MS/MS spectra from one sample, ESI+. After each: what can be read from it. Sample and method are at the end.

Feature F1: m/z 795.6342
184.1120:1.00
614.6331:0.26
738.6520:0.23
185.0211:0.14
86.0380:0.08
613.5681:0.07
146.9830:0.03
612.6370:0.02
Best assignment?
C44H89N2NaO6P+; most likely C44H89N2O6P as [M+Na]+. No structure assigned. This scan alone may not settle the call. (p = 0.88). Elutes at 29.6 min.
Annotated peaks: m/z 184.1120 C13H14N+

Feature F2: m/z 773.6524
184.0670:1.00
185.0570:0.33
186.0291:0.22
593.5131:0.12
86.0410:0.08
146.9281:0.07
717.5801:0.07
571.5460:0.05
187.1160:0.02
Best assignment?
Ion formula C44H90N2O6P+; adduct and structure open. Some main peaks are unassigned, so the spectrum may be mixed. Elutes at 29.6 min.

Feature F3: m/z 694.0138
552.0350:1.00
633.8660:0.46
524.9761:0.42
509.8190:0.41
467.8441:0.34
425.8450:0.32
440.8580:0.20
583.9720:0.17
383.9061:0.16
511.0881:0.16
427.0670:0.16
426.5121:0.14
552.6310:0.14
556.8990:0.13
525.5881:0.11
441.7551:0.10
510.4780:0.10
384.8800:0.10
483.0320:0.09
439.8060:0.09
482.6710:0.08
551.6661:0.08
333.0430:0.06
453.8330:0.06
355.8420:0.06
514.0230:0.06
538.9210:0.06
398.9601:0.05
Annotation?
Likely inorganic or metal-containing ion. (p = 0.65). Elutes at 29.6 min.

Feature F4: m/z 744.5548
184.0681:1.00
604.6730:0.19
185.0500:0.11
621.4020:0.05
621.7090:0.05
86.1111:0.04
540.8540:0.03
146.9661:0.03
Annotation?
Ion formula C41H79NO8P+; adduct and structure open. Some main peaks are unassigned, so the spectrum may be mixed. Elutes at 29.6 min.

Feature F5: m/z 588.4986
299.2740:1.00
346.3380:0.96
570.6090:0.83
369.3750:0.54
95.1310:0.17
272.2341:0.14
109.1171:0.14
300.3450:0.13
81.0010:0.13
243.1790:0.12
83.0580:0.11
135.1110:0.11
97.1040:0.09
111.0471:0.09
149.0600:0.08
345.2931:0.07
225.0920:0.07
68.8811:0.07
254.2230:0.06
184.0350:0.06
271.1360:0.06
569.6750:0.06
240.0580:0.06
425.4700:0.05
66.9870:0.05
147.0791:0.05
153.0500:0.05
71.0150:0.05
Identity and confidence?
Tentative composition C37H66NO4+. Elutes at 29.6 min.

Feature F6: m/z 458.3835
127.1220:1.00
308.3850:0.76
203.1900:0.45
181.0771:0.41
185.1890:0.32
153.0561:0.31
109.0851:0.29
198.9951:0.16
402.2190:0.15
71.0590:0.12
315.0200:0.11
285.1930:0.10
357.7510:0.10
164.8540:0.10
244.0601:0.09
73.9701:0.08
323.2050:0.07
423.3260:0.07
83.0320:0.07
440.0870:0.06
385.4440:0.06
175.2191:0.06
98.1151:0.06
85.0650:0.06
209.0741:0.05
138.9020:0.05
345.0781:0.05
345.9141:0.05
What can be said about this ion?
No confident formula. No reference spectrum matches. Elutes at 29.6 min.

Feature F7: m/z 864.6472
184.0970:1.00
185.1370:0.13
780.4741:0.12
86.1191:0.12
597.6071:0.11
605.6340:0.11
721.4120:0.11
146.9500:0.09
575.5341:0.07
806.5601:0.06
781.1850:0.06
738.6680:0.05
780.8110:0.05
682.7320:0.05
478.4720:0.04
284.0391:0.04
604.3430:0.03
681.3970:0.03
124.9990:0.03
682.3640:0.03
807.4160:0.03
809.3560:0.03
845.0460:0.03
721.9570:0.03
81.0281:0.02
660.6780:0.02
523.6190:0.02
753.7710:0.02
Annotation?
Probably PC 42:5, C50H90NO8P, as [M+H]+. (p = 0.74). Elutes at 29.6 min.
Annotated peaks: m/z 184.0970 C9H14NO3+

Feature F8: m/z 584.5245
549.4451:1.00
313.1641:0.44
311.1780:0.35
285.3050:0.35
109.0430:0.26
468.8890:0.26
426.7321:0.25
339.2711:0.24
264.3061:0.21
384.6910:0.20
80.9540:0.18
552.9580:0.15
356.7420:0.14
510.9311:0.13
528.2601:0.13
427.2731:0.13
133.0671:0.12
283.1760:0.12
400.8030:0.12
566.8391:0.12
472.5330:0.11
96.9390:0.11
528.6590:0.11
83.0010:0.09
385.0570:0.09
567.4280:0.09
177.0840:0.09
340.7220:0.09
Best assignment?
Tentative composition C35H70NO5+. Some main peaks are unassigned, so the spectrum may be mixed. Elutes at 29.6 min.

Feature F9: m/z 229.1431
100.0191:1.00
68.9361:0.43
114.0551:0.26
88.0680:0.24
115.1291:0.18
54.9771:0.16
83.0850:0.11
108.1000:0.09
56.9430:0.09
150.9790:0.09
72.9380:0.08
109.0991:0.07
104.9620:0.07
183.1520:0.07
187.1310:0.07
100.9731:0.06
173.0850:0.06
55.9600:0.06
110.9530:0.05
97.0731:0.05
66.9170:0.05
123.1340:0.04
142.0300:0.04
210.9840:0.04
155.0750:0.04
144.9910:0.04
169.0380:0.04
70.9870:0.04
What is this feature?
Neutral losses: C6H10O4 to 83.0850. No confident formula. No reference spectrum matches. Elutes at 29.6 min.

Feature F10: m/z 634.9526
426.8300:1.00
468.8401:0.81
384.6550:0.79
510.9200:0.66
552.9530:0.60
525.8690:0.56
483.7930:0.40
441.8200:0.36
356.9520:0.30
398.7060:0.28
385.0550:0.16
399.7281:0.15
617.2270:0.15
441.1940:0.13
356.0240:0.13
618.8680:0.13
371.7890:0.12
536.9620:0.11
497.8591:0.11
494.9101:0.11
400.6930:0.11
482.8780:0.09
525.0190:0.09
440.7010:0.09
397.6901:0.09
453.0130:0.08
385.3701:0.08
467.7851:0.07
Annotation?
Likely inorganic or metal-containing ion. (p = 0.65). Elutes at 29.6 min.

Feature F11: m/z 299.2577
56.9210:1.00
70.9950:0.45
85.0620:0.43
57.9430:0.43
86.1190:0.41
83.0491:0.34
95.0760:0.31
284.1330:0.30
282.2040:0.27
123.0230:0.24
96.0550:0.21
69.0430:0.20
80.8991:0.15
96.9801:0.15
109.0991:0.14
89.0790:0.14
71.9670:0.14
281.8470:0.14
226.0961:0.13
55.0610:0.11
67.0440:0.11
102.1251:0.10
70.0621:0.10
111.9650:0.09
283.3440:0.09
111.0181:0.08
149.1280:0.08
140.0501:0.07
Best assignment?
No confident formula. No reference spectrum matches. Elutes at 29.6 min.

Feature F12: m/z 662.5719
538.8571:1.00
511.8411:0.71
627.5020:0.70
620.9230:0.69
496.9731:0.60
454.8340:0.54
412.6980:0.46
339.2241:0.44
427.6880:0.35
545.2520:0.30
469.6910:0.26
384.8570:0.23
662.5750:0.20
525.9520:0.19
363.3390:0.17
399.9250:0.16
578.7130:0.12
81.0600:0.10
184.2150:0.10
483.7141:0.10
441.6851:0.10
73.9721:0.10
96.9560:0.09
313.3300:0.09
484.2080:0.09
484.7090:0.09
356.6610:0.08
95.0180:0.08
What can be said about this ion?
Tentative composition C41H76NO5+. This scan alone may not settle the call. Some main peaks are unassigned, so the spectrum may be mixed. Elutes at 29.6 min.

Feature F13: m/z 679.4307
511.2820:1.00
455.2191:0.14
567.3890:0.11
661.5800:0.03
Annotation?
Candidate ion formulas, none certain: C36H65NaO8P+ (77% of fragment height). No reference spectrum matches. Elutes at 29.6 min.

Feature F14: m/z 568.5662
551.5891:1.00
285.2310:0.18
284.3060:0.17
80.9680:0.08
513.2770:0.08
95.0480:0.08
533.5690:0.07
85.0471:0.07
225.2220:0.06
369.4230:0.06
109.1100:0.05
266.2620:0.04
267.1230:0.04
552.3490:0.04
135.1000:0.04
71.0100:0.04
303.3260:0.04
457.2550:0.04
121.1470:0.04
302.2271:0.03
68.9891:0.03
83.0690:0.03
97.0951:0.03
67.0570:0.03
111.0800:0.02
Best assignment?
Tentative composition C36H74NO3+. Some main peaks are unassigned, so the spectrum may be mixed. Elutes at 29.6 min.

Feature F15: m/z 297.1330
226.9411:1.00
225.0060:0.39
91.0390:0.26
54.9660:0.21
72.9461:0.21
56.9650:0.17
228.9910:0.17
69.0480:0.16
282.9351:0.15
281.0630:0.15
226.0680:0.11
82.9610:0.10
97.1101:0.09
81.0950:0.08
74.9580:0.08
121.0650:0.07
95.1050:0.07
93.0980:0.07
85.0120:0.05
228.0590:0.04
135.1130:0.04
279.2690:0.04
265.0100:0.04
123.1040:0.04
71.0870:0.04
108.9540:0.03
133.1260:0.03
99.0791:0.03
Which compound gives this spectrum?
No confident formula. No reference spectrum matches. Elutes at 29.6 min.

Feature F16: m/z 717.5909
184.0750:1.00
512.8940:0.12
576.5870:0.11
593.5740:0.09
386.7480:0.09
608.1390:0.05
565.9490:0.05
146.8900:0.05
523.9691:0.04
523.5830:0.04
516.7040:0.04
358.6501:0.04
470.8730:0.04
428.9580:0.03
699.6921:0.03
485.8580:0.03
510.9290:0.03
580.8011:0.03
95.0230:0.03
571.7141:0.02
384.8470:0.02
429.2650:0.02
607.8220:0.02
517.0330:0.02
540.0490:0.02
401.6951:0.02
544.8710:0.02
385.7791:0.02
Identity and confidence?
C40H82N2O6P+; most likely C40H81N2O6P as [M+H]+. No structure assigned. Class: Sphingolipids. (p = 0.94). Elutes at 29.6 min.
Annotated peaks: m/z 184.0750 C12H10NO+

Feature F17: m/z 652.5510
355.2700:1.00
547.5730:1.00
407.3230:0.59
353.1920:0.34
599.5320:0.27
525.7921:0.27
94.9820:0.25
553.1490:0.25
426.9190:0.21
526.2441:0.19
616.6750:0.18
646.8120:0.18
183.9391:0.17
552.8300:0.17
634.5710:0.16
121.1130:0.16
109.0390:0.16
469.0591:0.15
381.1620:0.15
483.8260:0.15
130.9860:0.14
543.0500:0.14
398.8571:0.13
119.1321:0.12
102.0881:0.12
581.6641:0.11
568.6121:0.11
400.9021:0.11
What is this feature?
Tentative composition C39H74NO6+. Elutes at 29.6 min.

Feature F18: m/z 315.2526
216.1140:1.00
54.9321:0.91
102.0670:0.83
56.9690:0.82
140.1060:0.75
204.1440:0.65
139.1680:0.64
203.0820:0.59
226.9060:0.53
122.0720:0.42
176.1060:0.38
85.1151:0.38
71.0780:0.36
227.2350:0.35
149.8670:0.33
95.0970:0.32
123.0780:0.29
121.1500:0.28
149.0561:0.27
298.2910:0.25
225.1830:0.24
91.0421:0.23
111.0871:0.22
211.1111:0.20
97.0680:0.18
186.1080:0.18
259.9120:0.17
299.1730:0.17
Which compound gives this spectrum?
Ion formula C18H35O4+; adduct and structure open. This scan alone may not settle the call. Some main peaks are unassigned, so the spectrum may be mixed. Elutes at 29.6 min.

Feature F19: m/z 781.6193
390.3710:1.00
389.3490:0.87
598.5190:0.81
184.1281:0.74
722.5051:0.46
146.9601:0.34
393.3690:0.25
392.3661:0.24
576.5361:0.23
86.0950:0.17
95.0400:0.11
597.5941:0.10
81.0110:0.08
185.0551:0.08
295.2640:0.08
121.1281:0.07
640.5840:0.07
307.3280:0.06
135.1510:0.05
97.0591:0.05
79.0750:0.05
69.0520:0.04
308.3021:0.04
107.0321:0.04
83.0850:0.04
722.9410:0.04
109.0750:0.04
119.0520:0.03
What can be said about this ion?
A weak lead: SM 38:1;O2, C43H87N2O6P, [M+Na]+. (p = 0.57). Elutes at 29.6 min.
Annotated peaks: m/z 83.0850 C6H11+; m/z 389.3490 C23H46N2NaO+; m/z 393.3690 C24H50NaO2+

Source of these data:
Organism or sample type: Homo sapiens
Instrument: Orbitrap Eclipse
Method: MS/MS in quadrupole linear ion trap
Material: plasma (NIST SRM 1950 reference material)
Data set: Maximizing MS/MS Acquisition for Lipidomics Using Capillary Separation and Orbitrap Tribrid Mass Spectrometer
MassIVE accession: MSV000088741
